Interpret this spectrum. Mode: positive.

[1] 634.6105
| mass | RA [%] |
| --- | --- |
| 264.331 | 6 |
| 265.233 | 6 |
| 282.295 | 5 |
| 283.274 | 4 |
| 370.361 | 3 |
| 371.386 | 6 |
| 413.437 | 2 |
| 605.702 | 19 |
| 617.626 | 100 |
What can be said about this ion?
Composition C41H80NO3+; not identified further. A better scan would help confirm this. Much of the strong signal is not assigned to this ion. Observed at 61.5 min.

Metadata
Source: Mus musculus
MS platform: LTQ Orbitrap Velos
Study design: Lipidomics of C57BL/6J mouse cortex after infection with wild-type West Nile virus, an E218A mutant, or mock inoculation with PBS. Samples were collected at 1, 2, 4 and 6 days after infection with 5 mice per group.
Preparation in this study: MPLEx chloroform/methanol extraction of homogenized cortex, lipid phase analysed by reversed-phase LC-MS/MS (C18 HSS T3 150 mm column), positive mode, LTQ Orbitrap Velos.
Material: brain cortex
Treatment: mock (PBS)
Time: 1 days
Method: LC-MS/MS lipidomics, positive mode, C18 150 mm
Extract: MPLEx chloroform/methanol, lipid phase
Strain: C57BL/6J
Data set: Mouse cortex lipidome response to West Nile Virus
Keywords: omics, lipidomics, WNV
